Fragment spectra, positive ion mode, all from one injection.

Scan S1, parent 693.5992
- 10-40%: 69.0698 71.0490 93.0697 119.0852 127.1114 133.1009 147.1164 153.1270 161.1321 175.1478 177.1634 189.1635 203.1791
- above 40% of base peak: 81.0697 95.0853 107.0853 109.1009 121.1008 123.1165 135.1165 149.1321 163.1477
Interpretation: Tentative formulas, best first: C43H81O6+ (score 0.58, explains 100%). If right, neutral C43H80O6, [M+H]+. Under C43H81O6+: fragments: 203.1791 C15H23+, 189.1635 C14H21+, 177.1634 C13H21+, 175.1478 C13H19+, 163.1477 C12H19+, 161.1321 C12H17+, 153.1270 C10H17O+, 149.1321 C11H17+, 147.1164 C11H15+, 135.1165 C10H15+, 133.1009 C10H13+, 127.1114 C8H15O+, 119.0852 C9H11+, 109.1009 C8H13+, 107.0853 C8H11+, 95.0853 C7H11+, 93.0697 C7H9+, 81.0697 C6H9+, 71.0490 C4H7O+, 69.0698 C5H9+. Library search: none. tR 468 s.

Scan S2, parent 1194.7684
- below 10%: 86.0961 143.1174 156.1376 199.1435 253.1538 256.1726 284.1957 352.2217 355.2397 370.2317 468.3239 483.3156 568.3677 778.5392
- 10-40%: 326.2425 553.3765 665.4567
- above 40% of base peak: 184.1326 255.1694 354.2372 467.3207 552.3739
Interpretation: Low-mass fragments fit 156.1376 C9H18NO+, 143.1174 C7H15N2O+, 86.0961 C5H12N+. No formula scored well. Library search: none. tR 476 s.

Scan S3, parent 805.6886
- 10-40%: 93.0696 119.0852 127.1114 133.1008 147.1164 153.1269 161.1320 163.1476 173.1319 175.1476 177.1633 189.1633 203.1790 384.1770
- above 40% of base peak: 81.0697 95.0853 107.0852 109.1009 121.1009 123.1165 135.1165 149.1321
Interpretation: Low-mass fragments fit 173.1319 C13H17+, 163.1476 C12H19+, 161.1320 C12H17+, 153.1269 C10H17O+, 149.1321 C11H17+, 147.1164 C11H15+, 135.1165 C10H15+, 133.1008 C10H13+, 127.1114 C8H15O+, 119.0852 C9H11+, 109.1009 C8H13+, 107.0852 C8H11+, 95.0853 C7H11+, 93.0696 C7H9+, 81.0697 C6H9+. No formula scored well. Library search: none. tR 480 s.

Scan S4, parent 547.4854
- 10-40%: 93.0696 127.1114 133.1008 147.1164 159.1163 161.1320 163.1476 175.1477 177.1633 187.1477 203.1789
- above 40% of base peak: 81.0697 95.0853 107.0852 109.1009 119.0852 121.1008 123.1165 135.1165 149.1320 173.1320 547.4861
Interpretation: Tentative formulas, best first: C39H63O+ (score 0.86, explains 100%); C31H67N2O3S+ (score 0.10, explains 100%). Under C39H63O+: fragment formulas: 203.1789 C15H23+, 187.1477 C14H19+, 177.1633 C13H21+, 175.1477 C13H19+, 173.1320 C13H17+, 163.1476 C12H19+, 161.1320 C12H17+, 159.1163 C12H15+, 149.1320 C11H17+, 147.1164 C11H15+, 135.1165 C10H15+, 133.1008 C10H13+, 127.1114 C8H15O+, 119.0852 C9H11+, 109.1009 C8H13+, 107.0852 C8H11+, 95.0853 C7H11+, 93.0696 C7H9+, 81.0697 C6H9+. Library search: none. tR 485 s.

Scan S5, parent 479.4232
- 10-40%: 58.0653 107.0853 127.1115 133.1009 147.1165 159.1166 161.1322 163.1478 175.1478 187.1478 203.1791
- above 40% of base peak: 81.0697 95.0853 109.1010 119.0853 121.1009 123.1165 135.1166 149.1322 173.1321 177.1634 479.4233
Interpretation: Low-mass fragments fit 173.1321 C13H17+, 163.1478 C12H19+, 161.1322 C12H17+, 159.1166 C12H15+, 149.1322 C11H17+, 147.1165 C11H15+, 135.1166 C10H15+, 133.1009 C10H13+, 127.1115 C8H15O+, 119.0853 C9H11+, 109.1010 C8H13+, 107.0853 C8H11+, 95.0853 C7H11+, 81.0697 C6H9+, 58.0653 C3H8N+. No formula scored well. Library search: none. tR 489 s.

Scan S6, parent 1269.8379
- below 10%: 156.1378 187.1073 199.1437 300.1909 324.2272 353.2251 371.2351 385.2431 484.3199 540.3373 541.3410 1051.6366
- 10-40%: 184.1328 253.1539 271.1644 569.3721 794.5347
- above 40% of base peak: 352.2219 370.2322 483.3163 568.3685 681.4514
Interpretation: Tentative composition C61H113N12O16+. Confidence 0.63. tR 489 s.
Peaks: 156.1378: C9H18NO+; 184.1328: C10H18NO2+; 187.1073: C8H15N2O3+; 199.1437: C10H19N2O2+; 253.1539: C13H21N2O3+; 271.1644: C13H23N2O4+; 300.1909: C14H26N3O4+; 324.2272: C17H30N3O3+; 352.2219: C18H30N3O4+; 370.2322: C18H32N3O5+

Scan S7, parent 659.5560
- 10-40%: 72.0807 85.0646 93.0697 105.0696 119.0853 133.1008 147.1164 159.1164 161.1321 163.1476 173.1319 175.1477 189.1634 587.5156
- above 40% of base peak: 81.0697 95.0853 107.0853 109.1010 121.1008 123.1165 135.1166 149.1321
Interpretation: Tentative composition C37H75N2O7+. This ion alone may not settle the call. Confidence 0.63. tR 492 s.
Peaks: 72.0807: C4H10N+; 81.0697: C6H9+; 85.0646: C5H9O+; 93.0697: C7H9+; 95.0853: C7H11+; 105.0696: C8H9+; 107.0853: C8H11+; 109.1010: C8H13+; 119.0853: C9H11+; 133.1008: C10H13+; 135.1166: C10H15+; 147.1164: C11H15+; 149.1321: C11H17+; 159.1164: C12H15+; 161.1321: C12H17+; 163.1476: C12H19+; 173.1319: C13H17+; 175.1477: C13H19+; 189.1634: C14H21+

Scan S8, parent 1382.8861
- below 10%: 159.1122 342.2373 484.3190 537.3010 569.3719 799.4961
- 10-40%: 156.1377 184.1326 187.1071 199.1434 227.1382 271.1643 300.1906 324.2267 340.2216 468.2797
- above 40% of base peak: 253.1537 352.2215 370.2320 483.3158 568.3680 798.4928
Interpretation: Low-mass fragments fit 159.1122 C7H15N2O2+, 156.1377 C9H18NO+. No formula scored well. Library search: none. tR 495 s.

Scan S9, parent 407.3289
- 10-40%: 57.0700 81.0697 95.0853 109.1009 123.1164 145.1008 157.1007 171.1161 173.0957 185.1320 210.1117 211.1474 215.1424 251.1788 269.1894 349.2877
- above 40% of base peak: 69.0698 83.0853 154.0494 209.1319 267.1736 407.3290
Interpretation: Tentative formulas, best first: C29H43O+ (score 0.54, explains 90%). Under C29H43O+: fragment formulas: 349.2877 C26H37+, 269.1894 C19H25O+, 267.1736 C19H23O+, 251.1788 C19H23+, 215.1424 C15H19O+, 211.1474 C16H19+, 209.1319 C16H17+, 185.1320 C14H17+, 173.0957 C12H13O+, 171.1161 C13H15+, 157.1007 C12H13+, 145.1008 C11H13+, 109.1009 C8H13+, 95.0853 C7H11+, 83.0853 C6H11+, 81.0697 C6H9+, 69.0698 C5H9+, 57.0700 C4H9+. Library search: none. tR 495 s.

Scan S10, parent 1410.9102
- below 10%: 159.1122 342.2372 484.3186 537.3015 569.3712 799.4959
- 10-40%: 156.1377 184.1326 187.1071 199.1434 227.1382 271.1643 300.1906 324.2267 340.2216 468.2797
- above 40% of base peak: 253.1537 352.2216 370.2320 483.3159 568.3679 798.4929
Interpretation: Low-mass fragments fit 159.1122 C7H15N2O2+, 156.1377 C9H18NO+. No formula scored well. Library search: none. tR 495 s.

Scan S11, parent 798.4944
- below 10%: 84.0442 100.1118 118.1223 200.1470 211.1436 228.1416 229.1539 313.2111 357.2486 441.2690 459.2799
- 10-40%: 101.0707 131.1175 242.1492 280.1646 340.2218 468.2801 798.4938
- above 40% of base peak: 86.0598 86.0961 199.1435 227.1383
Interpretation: Likely formula C38H67N7O11 ([M+H]+, ion C38H68N7O11+). Confidence 0.80. tR 496 s.
Peaks: 84.0442: C4H6NO+; 86.0598: C4H8NO+; 86.0961: C5H12N+; 100.1118: C6H14N+; 101.0707: C4H9N2O+; 118.1223: C6H16NO+; 131.1175: C6H15N2O+; 199.1435: C10H19N2O2+; 211.1436: C11H19N2O2+; 227.1383: C11H19N2O3+; 229.1539: C11H21N2O3+; 242.1492: C11H20N3O3+; 280.1646: C14H22N3O3+; 313.2111: C16H29N2O4+; 340.2218: C17H30N3O4+; 357.2486: C17H33N4O4+; 798.4938: C38H68N7O11+ precursor

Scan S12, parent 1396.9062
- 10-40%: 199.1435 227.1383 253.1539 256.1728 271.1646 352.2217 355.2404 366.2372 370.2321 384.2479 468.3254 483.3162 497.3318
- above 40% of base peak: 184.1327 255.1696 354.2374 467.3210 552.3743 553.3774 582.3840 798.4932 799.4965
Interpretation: No formula scored well. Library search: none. tR 506 s.

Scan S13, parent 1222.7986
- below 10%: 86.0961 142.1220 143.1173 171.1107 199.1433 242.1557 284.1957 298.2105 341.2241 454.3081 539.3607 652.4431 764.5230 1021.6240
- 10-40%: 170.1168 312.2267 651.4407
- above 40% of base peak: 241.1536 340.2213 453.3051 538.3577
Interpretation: Low-mass fragments fit 170.1168 C9H16NO2+, 143.1173 C7H15N2O+. No formula scored well. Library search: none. tR 508 s.

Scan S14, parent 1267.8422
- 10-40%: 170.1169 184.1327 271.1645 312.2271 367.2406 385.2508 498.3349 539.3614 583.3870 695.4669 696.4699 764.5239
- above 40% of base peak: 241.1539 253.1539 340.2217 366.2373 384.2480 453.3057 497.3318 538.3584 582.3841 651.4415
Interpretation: Low-mass fragments fit 170.1169 C9H16NO2+. No formula scored well. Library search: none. tR 509 s.

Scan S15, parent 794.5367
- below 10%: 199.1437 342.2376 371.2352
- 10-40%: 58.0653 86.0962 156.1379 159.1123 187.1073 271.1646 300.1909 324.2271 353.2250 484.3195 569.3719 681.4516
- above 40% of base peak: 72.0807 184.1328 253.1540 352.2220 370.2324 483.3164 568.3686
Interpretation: Likely formula C40H71N7O9 ([M+H]+, ion C40H72N7O9+). Confidence 0.79. tR 516 s.
Peaks: 58.0653: C3H8N+; 72.0807: C4H10N+; 86.0962: C5H12N+; 156.1379: C9H18NO+; 159.1123: C7H15N2O2+; 184.1328: C10H18NO2+; 187.1073: C8H15N2O3+; 199.1437: C10H19N2O2+; 253.1540: C13H21N2O3+; 271.1646: C13H23N2O4+; 300.1909: C14H26N3O4+; 324.2271: C17H30N3O3+; 342.2376: C17H32N3O4+; 352.2220: C18H30N3O4+; 370.2324: C18H32N3O5+; 483.3164: C24H43N4O6+; 568.3686: C28H50N5O7+; 681.4516: C34H61N6O8+ (loss of C6H11NO)

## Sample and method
Source: Alternaria
Mass spectrometer: Q Exactive
Study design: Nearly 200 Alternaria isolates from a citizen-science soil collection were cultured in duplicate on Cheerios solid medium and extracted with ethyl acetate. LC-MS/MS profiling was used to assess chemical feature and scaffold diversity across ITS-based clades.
Material: fungal culture extract
Time: 3 weeks
Extract: ethyl acetate
Method: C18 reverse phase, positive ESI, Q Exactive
Project: Chemical and Genetic Fungal Diversity
